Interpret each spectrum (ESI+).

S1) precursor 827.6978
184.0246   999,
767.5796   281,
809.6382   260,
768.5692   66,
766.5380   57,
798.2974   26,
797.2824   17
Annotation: Ion formula probably C48H96N2O6P+. A better scan would help confirm this. RT 23.6 min.

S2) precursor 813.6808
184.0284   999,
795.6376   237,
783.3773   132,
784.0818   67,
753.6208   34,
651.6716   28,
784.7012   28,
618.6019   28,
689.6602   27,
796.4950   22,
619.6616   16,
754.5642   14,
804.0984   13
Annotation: Ion C47H94N2O6P+, likely [M+H]+ of C47H93N2O6P; structure open. A better scan would help confirm this. Estimated probability 0.76. RT 23.6 min.
Peak formulas, by exact mass: 184.0284: C8H9O3P+•

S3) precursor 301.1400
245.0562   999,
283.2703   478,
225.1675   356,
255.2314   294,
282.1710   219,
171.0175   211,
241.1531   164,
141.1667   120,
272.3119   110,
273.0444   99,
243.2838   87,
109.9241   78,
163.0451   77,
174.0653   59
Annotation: Ion formula probably C16H22NaO4+. A better scan would help confirm this. RT 23.6 min.

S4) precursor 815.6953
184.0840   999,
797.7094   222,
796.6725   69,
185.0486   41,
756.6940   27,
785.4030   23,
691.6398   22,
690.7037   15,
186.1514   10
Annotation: Tentatively the lipid SM 42:1;O2 (C47H95N2O6P, [M+H]+). A better scan would help confirm this. Estimated probability 0.56. RT 23.6 min.
Peak formulas, by exact mass: 184.0840: C8H12N2O3+•

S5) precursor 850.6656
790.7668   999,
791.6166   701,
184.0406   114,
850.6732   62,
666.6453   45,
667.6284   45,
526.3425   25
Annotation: Ion formula C50H93NO7P+; adduct and structure open. A better scan would help confirm this. Much of the strong signal is not assigned to this ion. RT 23.7 min.

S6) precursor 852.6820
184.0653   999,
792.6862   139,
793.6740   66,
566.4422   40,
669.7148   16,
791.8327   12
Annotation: Ion formula probably C50H95NO7P+. Estimated probability 0.68. RT 23.8 min.

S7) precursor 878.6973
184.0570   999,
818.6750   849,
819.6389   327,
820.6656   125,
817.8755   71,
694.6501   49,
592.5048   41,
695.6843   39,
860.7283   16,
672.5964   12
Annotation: Ion formula probably C52H97NO7P+. A better scan would help confirm this. RT 23.8 min.

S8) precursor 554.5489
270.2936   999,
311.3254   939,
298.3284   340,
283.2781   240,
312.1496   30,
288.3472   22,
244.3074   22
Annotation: Ion formula probably C35H72NO3+. A better scan would help confirm this. RT 23.9 min.

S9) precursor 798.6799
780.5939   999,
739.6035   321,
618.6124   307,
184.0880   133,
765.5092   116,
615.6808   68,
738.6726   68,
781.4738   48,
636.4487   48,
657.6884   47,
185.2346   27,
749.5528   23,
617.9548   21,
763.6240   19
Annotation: Ion formula probably C47H92NO8+. RT 23.9 min.

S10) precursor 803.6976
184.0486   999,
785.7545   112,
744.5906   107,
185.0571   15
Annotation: Tentatively the lipid SM 41:0;O2 (C46H95N2O6P, [M+H]+). Estimated probability 0.64. RT 23.9 min.

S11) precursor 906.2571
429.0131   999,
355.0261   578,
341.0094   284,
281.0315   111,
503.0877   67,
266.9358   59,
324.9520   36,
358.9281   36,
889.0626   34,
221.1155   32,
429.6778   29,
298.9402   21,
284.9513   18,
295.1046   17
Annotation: Likely siloxane background ion. A better scan would help confirm this. Estimated probability 0.93. RT 24.0 min.

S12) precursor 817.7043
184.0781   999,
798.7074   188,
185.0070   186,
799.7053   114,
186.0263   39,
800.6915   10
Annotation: Ion formula probably C47H96N2O6P+. What was isolated is the M+2 isotope of that ion. RT 24.0 min.

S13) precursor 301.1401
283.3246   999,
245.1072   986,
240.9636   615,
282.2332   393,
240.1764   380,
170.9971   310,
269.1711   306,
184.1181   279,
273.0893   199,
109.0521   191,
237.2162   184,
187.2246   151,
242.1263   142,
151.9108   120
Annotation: Ion formula probably C16H22NaO4+. A better scan would help confirm this. RT 24.1 min.

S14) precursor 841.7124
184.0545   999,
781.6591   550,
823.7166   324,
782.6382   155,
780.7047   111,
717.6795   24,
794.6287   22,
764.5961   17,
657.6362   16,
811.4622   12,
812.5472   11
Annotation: Ion formula probably C49H98N2O6P+. Much of the strong signal is not assigned to this ion. RT 24.2 min.

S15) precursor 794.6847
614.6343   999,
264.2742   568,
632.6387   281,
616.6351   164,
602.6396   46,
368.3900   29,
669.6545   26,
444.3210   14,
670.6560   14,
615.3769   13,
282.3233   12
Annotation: Ion formula C48H92NO7+; adduct and structure open. A better scan would help confirm this. RT 24.3 min.

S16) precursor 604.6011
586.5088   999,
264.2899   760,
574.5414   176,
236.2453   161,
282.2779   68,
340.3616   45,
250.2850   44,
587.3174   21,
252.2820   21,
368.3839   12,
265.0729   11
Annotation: Ion formula probably C40H78NO2+. A better scan would help confirm this. Much of the strong signal is not assigned to this ion. RT 24.3 min.

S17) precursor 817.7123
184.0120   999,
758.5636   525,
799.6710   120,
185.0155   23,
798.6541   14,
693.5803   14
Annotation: Ion formula probably C47H98N2O6P+. A better scan would help confirm this. RT 24.4 min.

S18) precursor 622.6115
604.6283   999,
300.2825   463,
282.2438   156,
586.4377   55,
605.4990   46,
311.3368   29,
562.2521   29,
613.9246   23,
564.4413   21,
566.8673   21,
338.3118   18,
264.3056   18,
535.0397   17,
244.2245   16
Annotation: Ion formula probably C40H80NO3+. Much of the strong signal is not assigned to this ion. RT 24.4 min.

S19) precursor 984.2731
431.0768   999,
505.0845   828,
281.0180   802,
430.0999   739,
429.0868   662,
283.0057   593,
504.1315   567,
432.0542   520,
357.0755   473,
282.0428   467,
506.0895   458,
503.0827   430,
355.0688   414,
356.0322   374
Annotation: Likely siloxane background ion. A better scan would help confirm this. Estimated probability 0.93. RT 24.5 min.

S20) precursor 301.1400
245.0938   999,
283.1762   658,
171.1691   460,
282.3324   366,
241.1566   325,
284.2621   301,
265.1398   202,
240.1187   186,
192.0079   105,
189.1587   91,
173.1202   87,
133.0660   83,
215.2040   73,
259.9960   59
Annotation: Ion formula probably C16H22NaO4+. RT 24.5 min.

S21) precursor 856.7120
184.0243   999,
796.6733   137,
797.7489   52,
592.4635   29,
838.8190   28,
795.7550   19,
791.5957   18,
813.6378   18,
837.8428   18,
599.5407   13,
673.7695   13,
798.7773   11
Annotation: Ion formula probably C50H99NO7P+. A better scan would help confirm this. RT 24.6 min.

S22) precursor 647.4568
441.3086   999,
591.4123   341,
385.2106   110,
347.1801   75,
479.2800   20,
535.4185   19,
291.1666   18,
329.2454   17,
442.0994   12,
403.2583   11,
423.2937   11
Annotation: Ion formula C42H64O3P+; adduct and structure open. A better scan would help confirm this. RT 24.6 min.

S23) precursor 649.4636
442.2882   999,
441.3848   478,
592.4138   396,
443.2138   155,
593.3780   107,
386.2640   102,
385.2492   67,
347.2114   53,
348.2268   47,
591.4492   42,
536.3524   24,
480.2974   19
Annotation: Ion formula probably C42H64O3P+. What was isolated is the M+2 isotope of that ion. RT 24.6 min.

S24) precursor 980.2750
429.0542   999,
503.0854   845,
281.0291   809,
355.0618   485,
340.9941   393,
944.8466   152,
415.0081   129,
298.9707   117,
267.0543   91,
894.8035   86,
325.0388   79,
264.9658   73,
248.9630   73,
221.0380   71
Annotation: Likely siloxane background ion. A better scan would help confirm this. Estimated probability 0.93. RT 24.6 min.

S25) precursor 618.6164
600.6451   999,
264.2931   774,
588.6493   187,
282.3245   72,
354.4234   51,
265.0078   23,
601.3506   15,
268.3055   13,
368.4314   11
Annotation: Ion formula probably C41H80NO2+. A better scan would help confirm this. Much of the strong signal is not assigned to this ion. RT 24.7 min.

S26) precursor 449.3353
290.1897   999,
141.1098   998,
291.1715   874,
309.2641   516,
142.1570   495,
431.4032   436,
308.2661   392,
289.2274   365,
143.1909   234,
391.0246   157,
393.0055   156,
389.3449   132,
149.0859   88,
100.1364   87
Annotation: Ion formula probably C26H45N2O4+. A better scan would help confirm this. RT 24.9 min.

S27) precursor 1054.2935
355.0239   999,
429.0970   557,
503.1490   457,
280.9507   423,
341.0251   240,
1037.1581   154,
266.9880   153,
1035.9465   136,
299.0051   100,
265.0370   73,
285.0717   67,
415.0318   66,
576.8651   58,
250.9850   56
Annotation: Likely siloxane background ion. A better scan would help confirm this. Estimated probability 0.93. RT 25.1 min.

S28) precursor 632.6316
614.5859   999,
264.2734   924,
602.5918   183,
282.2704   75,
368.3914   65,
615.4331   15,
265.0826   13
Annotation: Ion formula probably C42H82NO2+. A better scan would help confirm this. Much of the strong signal is not assigned to this ion. RT 25.1 min.

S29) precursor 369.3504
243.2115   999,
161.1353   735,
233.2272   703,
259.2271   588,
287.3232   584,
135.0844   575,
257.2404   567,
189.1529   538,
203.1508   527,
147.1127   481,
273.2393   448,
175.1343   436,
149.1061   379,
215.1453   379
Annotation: Ion formula probably C27H45+. Much of the strong signal is not assigned to this ion. RT 25.2 min.

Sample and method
Source: Homo sapiens
Method: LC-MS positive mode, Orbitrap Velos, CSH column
Material: plasma
Extract: modified Folch chloroform/methanol
Study: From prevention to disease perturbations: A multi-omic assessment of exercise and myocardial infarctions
